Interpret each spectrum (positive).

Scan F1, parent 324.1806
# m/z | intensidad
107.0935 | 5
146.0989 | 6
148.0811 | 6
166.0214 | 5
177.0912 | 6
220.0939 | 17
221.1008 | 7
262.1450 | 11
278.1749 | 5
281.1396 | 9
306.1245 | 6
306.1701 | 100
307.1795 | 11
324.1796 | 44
Best ion formula, uncertain: C17H26NO5+. Retention time: 173 s.
Fragment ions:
- m/z 177.0912 C11H13O2+
- m/z 262.1450 C15H20NO3+ (C2H6O2 lost)
- m/z 278.1749 C16H24NO3+ (CH2O2 lost)
- m/z 281.1396 C15H21O5+ (C2H5N lost)
- m/z 306.1701 C17H24NO4+ (H2O lost)
- m/z 307.1795 C17H25NO4+•
- m/z 324.1796 C17H26NO5+ (precursor)

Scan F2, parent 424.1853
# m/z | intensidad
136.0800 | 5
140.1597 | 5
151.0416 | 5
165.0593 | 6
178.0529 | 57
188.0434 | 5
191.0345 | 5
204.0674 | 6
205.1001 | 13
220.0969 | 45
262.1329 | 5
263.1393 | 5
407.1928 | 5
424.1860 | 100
Not annotated. Retention time: 175 s.

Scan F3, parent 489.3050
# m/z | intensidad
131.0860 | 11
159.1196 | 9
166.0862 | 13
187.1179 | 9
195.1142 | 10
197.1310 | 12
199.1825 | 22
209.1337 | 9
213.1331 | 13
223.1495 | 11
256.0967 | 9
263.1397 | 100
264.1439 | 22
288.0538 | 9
Likely formula C26H40N4O5 ([M+H]+, ion C26H41N4O5+). Likely class: Polypeptides. This scan alone may not settle the call. Retention time: 223 s.
Fragment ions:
- m/z 131.0860 C10H11+
- m/z 195.1142 C10H15N2O2+
- m/z 197.1310 C10H17N2O2+
- m/z 199.1825 C11H23N2O+
- m/z 209.1337 C16H17+
- m/z 223.1495 C17H19+
- m/z 263.1397 C14H19N2O3+
Structure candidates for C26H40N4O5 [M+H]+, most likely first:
- CCC(C)C(NC(=O)C(N)CC(C)C)C(=O)N1CCCC1C(=O)NC(Cc1ccccc1)C(=O)O (in silico) (0.05)
- CCC(C)C(N)C(=O)NC(C(=O)N1CCCC1C(=O)NC(Cc1ccccc1)C(=O)O)C(C)CC (in silico) (0.03)
- CC(C)CC(N)C(=O)NC(CC(C)C)C(=O)N1CCCC1C(=O)NC(Cc1ccccc1)C(=O)O (in silico) (0.03)
- CCC(C)C(N)C(=O)NC(CC(C)C)C(=O)N1CCCC1C(=O)NC(Cc1ccccc1)C(=O)O (in silico) (0.03)
- not listed (0.86)

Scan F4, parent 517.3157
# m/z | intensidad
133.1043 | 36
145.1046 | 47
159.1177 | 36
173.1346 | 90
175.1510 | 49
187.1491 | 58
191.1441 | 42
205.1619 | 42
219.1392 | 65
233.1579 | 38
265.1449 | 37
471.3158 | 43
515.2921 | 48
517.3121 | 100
Mass differences fit CH2O2 to 471.3158. Low-mass fragments fit 173.1346 C13H17+, 159.1177 C12H15+. Retention time: 255 s.

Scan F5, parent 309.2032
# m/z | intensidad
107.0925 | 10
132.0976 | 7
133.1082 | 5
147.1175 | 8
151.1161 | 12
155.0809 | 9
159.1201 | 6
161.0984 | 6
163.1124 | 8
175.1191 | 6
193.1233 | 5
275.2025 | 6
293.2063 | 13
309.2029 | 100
Unknown. Retention time: 277 s.

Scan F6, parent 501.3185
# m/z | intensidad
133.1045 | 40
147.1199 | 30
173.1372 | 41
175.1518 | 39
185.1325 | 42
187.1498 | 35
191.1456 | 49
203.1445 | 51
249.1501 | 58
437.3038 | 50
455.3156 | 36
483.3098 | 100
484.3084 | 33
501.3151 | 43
Best ion formula, uncertain: C30H45O6+. Retention time: 280 s.

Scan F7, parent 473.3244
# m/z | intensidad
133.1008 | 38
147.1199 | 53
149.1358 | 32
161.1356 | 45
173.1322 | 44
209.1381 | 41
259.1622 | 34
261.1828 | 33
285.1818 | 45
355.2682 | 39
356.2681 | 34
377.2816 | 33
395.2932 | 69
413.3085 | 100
Best ion formula, uncertain: C29H45O5+. Retention time: 287 s.

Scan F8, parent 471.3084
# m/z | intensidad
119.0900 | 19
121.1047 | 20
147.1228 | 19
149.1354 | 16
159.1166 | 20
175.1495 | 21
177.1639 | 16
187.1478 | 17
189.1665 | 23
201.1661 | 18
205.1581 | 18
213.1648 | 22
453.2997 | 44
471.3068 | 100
Mass differences fit H2O to 453.2997. Retention time: 295 s.

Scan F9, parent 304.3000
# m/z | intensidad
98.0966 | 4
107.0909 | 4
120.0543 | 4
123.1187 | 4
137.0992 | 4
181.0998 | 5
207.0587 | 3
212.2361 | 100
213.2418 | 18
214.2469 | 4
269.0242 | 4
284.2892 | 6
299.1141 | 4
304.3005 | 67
The ion is C21H38N+. This scan alone may not settle the call. Retention time: 356 s.

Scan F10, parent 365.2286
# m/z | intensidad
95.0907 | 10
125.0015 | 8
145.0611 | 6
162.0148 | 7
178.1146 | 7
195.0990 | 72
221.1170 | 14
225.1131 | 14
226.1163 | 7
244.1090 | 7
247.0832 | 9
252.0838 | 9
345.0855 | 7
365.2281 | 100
Low-mass fragments fit 145.0611 C5H9N2O3+. Retention time: 357 s.

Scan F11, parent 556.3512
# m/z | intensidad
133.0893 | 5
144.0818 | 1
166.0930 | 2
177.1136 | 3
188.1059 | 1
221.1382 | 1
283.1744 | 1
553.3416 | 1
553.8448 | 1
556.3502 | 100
Low-mass fragments fit 144.0818 C10H10N+. Formula candidates: C26H56NO7P2+ (84% of fragment height). Retention time: 379 s.

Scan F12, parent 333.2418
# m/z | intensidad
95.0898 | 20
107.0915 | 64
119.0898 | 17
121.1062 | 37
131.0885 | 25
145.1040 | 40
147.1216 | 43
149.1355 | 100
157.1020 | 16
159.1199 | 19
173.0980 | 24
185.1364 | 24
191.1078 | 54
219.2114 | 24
Low-mass fragments fit 157.1020 C12H13+. Retention time: 420 s.

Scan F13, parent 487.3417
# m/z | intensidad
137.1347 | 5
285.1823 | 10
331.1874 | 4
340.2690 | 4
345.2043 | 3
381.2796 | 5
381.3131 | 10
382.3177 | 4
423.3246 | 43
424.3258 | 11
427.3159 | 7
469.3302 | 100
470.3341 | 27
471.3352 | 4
Likely formula C30H46O5 ([M+H]+, ion C30H47O5+). This scan alone may not settle the call. Retention time: 426 s.
Fragment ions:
- m/z 381.2796 C26H37O2+
- m/z 469.3302 C30H45O4+ (H2O lost)

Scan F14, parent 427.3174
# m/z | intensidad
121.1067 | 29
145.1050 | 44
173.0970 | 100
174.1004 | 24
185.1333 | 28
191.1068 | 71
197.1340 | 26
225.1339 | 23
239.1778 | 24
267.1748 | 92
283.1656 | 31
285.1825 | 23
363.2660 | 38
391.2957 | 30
Best ion formula, uncertain: C28H43O3+. This scan alone may not settle the call. Retention time: 426 s.
Fragment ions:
- m/z 173.0970 C12H13O+
- m/z 185.1333 C14H17+
- m/z 191.1068 C12H15O2+
- m/z 197.1340 C15H17+
- m/z 267.1748 C19H23O+

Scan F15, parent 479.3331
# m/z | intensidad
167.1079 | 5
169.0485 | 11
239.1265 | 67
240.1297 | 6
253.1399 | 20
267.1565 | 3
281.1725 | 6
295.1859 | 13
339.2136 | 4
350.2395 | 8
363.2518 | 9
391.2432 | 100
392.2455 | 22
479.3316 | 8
Formula candidates: C23H47N2O8+ (78% of fragment height). Retention time: 452 s.

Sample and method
Sample origin: Trachymyrmex septentrionalis
Acquired on: impact
Sample metadata: extract: dichloromethane-methanol 2:1; treatment: Trichoderma sp. JKS1921
Project: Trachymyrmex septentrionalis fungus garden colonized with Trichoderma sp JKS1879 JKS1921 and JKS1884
